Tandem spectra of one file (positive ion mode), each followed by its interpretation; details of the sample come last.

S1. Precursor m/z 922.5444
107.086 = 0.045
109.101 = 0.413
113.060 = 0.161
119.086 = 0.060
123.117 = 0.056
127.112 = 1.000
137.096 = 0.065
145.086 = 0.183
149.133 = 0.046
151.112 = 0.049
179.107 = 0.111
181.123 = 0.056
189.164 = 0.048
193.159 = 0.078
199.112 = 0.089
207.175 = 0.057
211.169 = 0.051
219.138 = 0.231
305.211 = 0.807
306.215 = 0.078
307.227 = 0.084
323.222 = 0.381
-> Small ions: 145.086 C7H13O3+, 137.096 C9H13O+, 127.112 C8H15O+, 123.117 C9H15+, 119.086 C9H11+, 113.060 C6H9O2+, 109.101 C8H13+. No formula scored well. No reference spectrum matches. Retention time: 475 s.

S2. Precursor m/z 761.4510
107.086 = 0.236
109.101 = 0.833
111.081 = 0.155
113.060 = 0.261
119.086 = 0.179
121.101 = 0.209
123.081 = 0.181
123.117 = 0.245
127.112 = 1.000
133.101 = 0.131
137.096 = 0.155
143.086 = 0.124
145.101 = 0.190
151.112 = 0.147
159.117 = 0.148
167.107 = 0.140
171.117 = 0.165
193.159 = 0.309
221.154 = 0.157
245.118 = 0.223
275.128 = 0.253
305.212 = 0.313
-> Small ions: 171.117 C13H15+, 159.117 C12H15+, 151.112 C10H15O+, 145.101 C11H13+, 143.086 C11H11+, 137.096 C9H13O+, 133.101 C10H13+, 127.112 C8H15O+, 123.117 C9H15+, 121.101 C9H13+, 119.086 C9H11+, 113.060 C6H9O2+, 111.081 C7H11O+, 109.101 C8H13+, 107.086 C8H11+. No formula scored well. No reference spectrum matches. Retention time: 477 s.

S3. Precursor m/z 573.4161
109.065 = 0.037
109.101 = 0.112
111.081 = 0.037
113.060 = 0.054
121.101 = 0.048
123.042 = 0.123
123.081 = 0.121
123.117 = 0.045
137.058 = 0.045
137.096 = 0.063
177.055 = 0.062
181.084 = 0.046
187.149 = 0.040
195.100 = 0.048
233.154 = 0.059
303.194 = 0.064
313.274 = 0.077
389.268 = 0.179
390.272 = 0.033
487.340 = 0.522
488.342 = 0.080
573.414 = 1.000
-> Small ions: 137.096 C9H13O+, 123.117 C9H15+, 121.101 C9H13+, 113.060 C6H9O2+, 111.081 C7H11O+, 109.101 C8H13+, 109.065 C7H9O+. No formula scored well. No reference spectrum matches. Retention time: 472 s.

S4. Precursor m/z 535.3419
107.086 = 0.169 = C8H11+
109.101 = 0.284 = C8H13+
119.086 = 0.119 = C9H11+
121.101 = 0.145 = C9H13+
123.117 = 0.169 = C9H15+
133.101 = 0.112 = C10H13+
137.096 = 0.133 = C9H13O+
147.117 = 0.099 = C11H15+
155.107 = 0.095 = C9H15O2+
175.148 = 0.103 = C13H19+
177.055 = 1.000 = C10H9O3+
179.071 = 0.188 = C10H11O3+
179.143 = 0.166 = C12H19O+
187.076 = 0.090 = C12H11O2+
225.091 = 0.162 = C15H13O2+
227.107 = 0.328 = C15H15O2+
239.107 = 0.097 = C16H15O2+
243.102 = 0.190 = C15H15O3+
279.138 = 0.157 = C19H19O2+
295.170 = 0.119 = C20H23O2+
375.196 = 0.101 = C25H27O3+
431.259 = 0.196 = C29H35O3+
-> Best ion formula, uncertain: C34H47O5+. Estimated probability 0.60. Retention time: 470 s.

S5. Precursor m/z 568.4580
109.101 = 0.451 = C8H13+
110.105 = 0.116
119.086 = 0.031
121.101 = 0.032
123.117 = 0.251 = C9H15+
127.112 = 0.566 = C8H15O+
128.115 = 0.128
135.081 = 0.049 = C9H11O+
151.112 = 0.030
179.107 = 0.033
225.091 = 0.134 = C15H13O2+
226.095 = 0.081
243.102 = 0.178 = C15H15O3+
244.105 = 0.104
305.212 = 0.070 = C19H29O3+
306.215 = 0.053
311.295 = 0.124 = C20H39O2+
328.322 = 0.031
368.353 = 1.000 = C23H46NO2+
369.356 = 0.152
394.369 = 0.038
568.458 = 0.312 = C33H62NO6+ (precursor)
-> Best ion formula, uncertain: C33H62NO6+. Estimated probability 0.64. Retention time: 473 s.

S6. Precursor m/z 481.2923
109.101 = 0.056 = C8H13+
123.042 = 0.034
123.081 = 0.021
123.117 = 0.040 = C9H15+
137.000 = 0.031
155.011 = 0.294 = C3H8O5P+
237.110 = 0.024
327.290 = 1.000 = C20H39O3+
328.293 = 0.123
463.283 = 0.079 = C23H44O7P+
-> Best ion formula, uncertain: C23H46O8P+. Estimated probability 0.66. Retention time: 478 s.

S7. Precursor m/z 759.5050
107.086 = 0.403 = C8H11+
109.065 = 0.246 = C7H9O+
109.101 = 0.450 = C8H13+
113.060 = 0.226 = C6H9O2+
119.086 = 0.191 = C9H11+
121.101 = 0.290 = C9H13+
123.081 = 0.247
123.117 = 0.247 = C9H15+
125.096 = 0.411 = C8H13O+
127.112 = 0.221 = C8H15O+
133.101 = 0.236 = C10H13+
137.096 = 0.354 = C9H13O+
139.112 = 0.211 = C9H15O+
147.117 = 0.232 = C11H15+
149.133 = 0.432 = C11H17+
161.133 = 0.216 = C12H17+
163.148 = 0.198 = C12H19+
173.133 = 0.225 = C13H17+
179.107 = 0.206 = C11H15O2+
181.123 = 1.000 = C11H17O2+
189.164 = 0.268 = C14H21+
207.175 = 0.295 = C14H23O+
-> Likely formula C44H70O10 ([M+H]+, ion C44H71O10+). Estimated probability 0.78. Retention time: 475 s.

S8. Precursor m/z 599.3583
107.086 = 0.029
109.065 = 0.029
109.101 = 0.750 = C8H13+
110.105 = 0.032
119.086 = 0.063 = C9H11+
121.101 = 0.027
123.117 = 0.047 = C9H15+
127.112 = 1.000 = C8H15O+
128.115 = 0.042
133.101 = 0.026
135.081 = 0.049 = C9H11O+
137.060 = 0.030
137.096 = 0.038
151.112 = 0.042 = C10H15O+
163.076 = 0.068 = C10H11O2+
179.107 = 0.081 = C11H15O2+
193.159 = 0.035
219.138 = 0.102 = C14H19O2+
221.154 = 0.021
305.211 = 0.240 = C19H29O3+
306.215 = 0.027
323.222 = 0.021
-> Best ion formula, uncertain: C35H51O8+. Estimated probability 0.82. Retention time: 475 s.

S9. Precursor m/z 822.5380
107.086 = 0.639 = C8H11+
119.086 = 0.613 = C9H11+
121.101 = 0.424 = C9H13+
125.096 = 0.398 = C8H13O+
135.081 = 0.552 = C9H11O+
135.117 = 0.503 = C10H15+
137.096 = 0.491 = C9H13O+
147.117 = 0.594 = C11H15+
149.133 = 1.000 = C11H17+
173.133 = 0.423 = C13H17+
175.112 = 0.423 = C12H15O+
181.123 = 0.903 = C11H17O2+
189.164 = 0.438 = C14H21+
191.143 = 0.457 = C13H19O+
207.175 = 0.641 = C14H23O+
217.159 = 0.456 = C15H21O+
225.185 = 0.721 = C14H25O2+
235.170 = 0.690 = C15H23O2+
237.149 = 0.535 = C14H21O3+
253.180 = 0.867 = C15H25O3+
425.306 = 0.679 = C28H41O3+
443.316 = 0.784 = C28H43O4+
-> [M+NH4]+ of C45H72O12; a weak lead is Oligomycin B, CCC1C=CC=CCC(C)C(O)C(C)(O)C(=O)C(C)C(O)C(C)C(=O)C(C)C(O)C(C)C=CC(=O)OC2C(C)C(CC1)OC1(OC(CC(C)O)C(C)CC1=O)C2C or something close to it. Estimated probability 0.68. Retention time: 469 s.
Structure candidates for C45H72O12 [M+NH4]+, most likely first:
- 29% 41-Demethylhomooligomycin B, CCC1C2OC(=O)C=CC(C)C(O)C(C)C(=O)C(C)C(O)C(C)C(=O)C(C)(O)C(O)C(C)CC=CC=CC(C)CCC(OC13OC(CC(C)O)C(C)CC3=O)C2C
- 20% Oligomycin B, CCC1C=CC=CCC(C)C(O)C(C)(O)C(=O)C(C)C(O)C(C)C(=O)C(C)C(O)C(C)C=CC(=O)OC2C(C)C(CC1)OC1(OC(CC(C)O)C(C)CC1=O)C2C
- 51% none of these

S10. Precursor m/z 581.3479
105.070 = 0.224 = C8H9+
107.086 = 0.560 = C8H11+
109.101 = 1.000 = C8H13+
119.086 = 0.336 = C9H11+
121.101 = 0.325 = C9H13+
123.117 = 0.411 = C9H15+
127.112 = 0.762 = C8H15O+
133.101 = 0.390 = C10H13+
135.117 = 0.279 = C10H15+
143.086 = 0.287 = C11H11+
145.101 = 0.291 = C11H13+
147.117 = 0.211 = C11H15+
157.102 = 0.387 = C12H13+
159.117 = 0.294 = C12H15+
161.133 = 0.298 = C12H17+
163.148 = 0.262 = C12H19+
173.133 = 0.218 = C13H17+
189.164 = 0.211 = C14H21+
199.148 = 0.646 = C15H19+
217.159 = 0.397 = C15H21O+
307.227 = 0.427 = C19H31O3+
581.348 = 0.266 = C35H49O7+ (precursor)
-> Best ion formula, uncertain: C35H49O7+. Estimated probability 0.60. Retention time: 475 s.

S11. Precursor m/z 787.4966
107.086 = 0.423 = C8H11+
109.101 = 0.233 = C8H13+
119.086 = 0.196 = C9H11+
121.101 = 0.379 = C9H13+
123.117 = 0.408 = C9H15+
125.096 = 0.217 = C8H13O+
133.101 = 0.220 = C10H13+
137.096 = 0.396 = C9H13O+
147.117 = 0.313 = C11H15+
149.133 = 0.900 = C11H17+
155.107 = 0.177 = C9H15O2+
163.148 = 0.177 = C12H19+
167.143 = 0.173 = C11H19O+
175.149 = 0.188 = C13H19+
187.148 = 0.173 = C14H19+
189.164 = 0.771 = C14H21+
203.143 = 0.248 = C14H19O+
207.175 = 1.000 = C14H23O+
221.154 = 0.523 = C14H21O2+
225.185 = 0.600 = C14H25O2+
329.247 = 0.197 = C22H33O2+
345.243 = 0.238 = C22H33O3+
-> Likely formula C45H70O11 ([M+H]+, ion C45H71O11+). Estimated probability 0.82. Retention time: 484 s.

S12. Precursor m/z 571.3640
107.086 = 0.165 = C8H11+
109.101 = 0.301 = C8H13+
119.086 = 0.100 = C9H11+
121.101 = 0.143 = C9H13+
123.117 = 0.153 = C9H15+
133.101 = 0.121 = C10H13+
137.096 = 0.109 = C9H13O+
151.112 = 0.129 = C10H15O+
173.133 = 0.112 = C13H17+
175.148 = 0.121 = C13H19+
177.055 = 1.000 = C10H9O3+
179.071 = 0.222 = C10H11O3+
179.143 = 0.186 = C12H19O+
219.138 = 0.108 = C14H19O2+
227.107 = 0.248 = C15H15O2+
239.107 = 0.106 = C16H15O2+
245.118 = 0.107 = C15H17O3+
279.138 = 0.200 = C19H19O2+
295.170 = 0.115 = C20H23O2+
305.212 = 0.096 = C19H29O3+
375.196 = 0.124
431.259 = 0.270
-> Best ion formula, uncertain: C34H51O7+. Estimated probability 0.87. Retention time: 470 s.
Structure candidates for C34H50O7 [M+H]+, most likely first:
- 34% carbenoxolone, CC1(C(=O)O)CCC2(C)CCC3(C)C(=CC(=O)C4C5(C)CCC(OC(=O)CCC(=O)O)C(C)(C)C5CCC43C)C2C1
- 6% CC1CCC2(C)CCC3(C)C(=CC(=O)C4C5(C)CCC(OC(=O)CCC(=O)O)C(C)(C(=O)O)C5CCC43C)C2C1C
- 3% C=C(C(=O)CC(C)C1CCC2(C)C3=C(CCC12C)C1(C)CCC(OC(=O)CC(=O)O)C(C)(C)C1CC3)C(C)C(=O)O
- 57% none of these

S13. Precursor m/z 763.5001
107.086 = 0.425 = C8H11+
109.101 = 0.373 = C8H13+
119.086 = 0.274 = C9H11+
121.101 = 0.348 = C9H13+
123.081 = 0.282
123.117 = 0.345 = C9H15+
125.096 = 0.398 = C8H13O+
133.101 = 0.281 = C10H13+
135.117 = 0.241 = C10H15+
137.096 = 0.378 = C9H13O+
139.112 = 0.275 = C9H15O+
147.117 = 0.365 = C11H15+
149.133 = 1.000 = C11H17+
159.117 = 0.278 = C12H15+
173.133 = 0.212 = C13H17+
177.128 = 0.291 = C12H17O+
181.123 = 0.689 = C11H17O2+
189.164 = 0.541 = C14H21+
195.138 = 0.259 = C12H19O2+
207.175 = 0.716 = C14H23O+
225.185 = 0.370 = C14H25O2+
301.217 = 0.208 = C20H29O2+
-> [M+H]+ of C43H70O11; a weak lead is CC(O)CC1OC2(CCC1C)OC1CCCC=CC=CCC(C)C(O)C(C)(O)C(=O)C(C)C(O)C(C)C(=O)C(C)C(O)C(C)C=CC(=O)OC(C1C)C2C or something close to it. Estimated probability 0.51. Retention time: 470 s.

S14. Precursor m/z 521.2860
109.101 = 0.023
113.060 = 0.027
123.042 = 0.022
123.081 = 0.050
176.993 = 0.411
195.003 = 1.000
225.091 = 0.029
243.102 = 0.038
269.040 = 0.080 = C10H9N2O7+
327.290 = 0.510
328.293 = 0.049
367.282 = 0.074
429.238 = 0.257 = C24H33N2O5+
430.244 = 0.028
447.250 = 0.040 = C24H35N2O6+
503.275 = 0.146 = C27H39N2O7+
504.278 = 0.026
521.286 = 0.884 = C27H41N2O8+ (precursor)
-> [M+H]+ of C27H40N2O8; a weak lead is CCCCCCC1C(=O)OC(C)C(NC(=O)c2cccc(N)c2O)C(=O)OC(C)C1OC(=O)CC(C)C or something close to it. A better scan would help confirm this. Estimated probability 0.51. Retention time: 478 s.
Structure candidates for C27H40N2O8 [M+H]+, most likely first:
- 14% CCCCCCC1C(=O)OC(C)C(NC(=O)c2cccc(N)c2O)C(=O)OC(C)C1OC(=O)CC(C)C
- 4% Deformylated antimycin A1a, CCCCCCC1C(=O)OC(C)C(NC(=O)c2cccc(N)c2O)C(=O)OC(C)C1OC(=O)C(C)CC
- 82% none of these

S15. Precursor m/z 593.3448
109.101 = 0.029
113.060 = 0.021
121.101 = 0.020
123.081 = 0.041
347.221 = 0.042
449.231 = 0.023
575.335 = 1.000 = C34H48NaO6+
576.338 = 0.209
593.346 = 0.414 = C34H50NaO7+ (precursor)
-> Best ion formula, uncertain: C34H50NaO7+. Estimated probability 0.87. Retention time: 471 s.

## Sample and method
Source: Streptomyces sp.
Instrument: Q Exactive
Sample metadata: extract: methanol; time: 14 days; method: C18 reversed phase, positive mode DDA, Q Exactive; material: culture extract; medium: ISP-2 agar
Data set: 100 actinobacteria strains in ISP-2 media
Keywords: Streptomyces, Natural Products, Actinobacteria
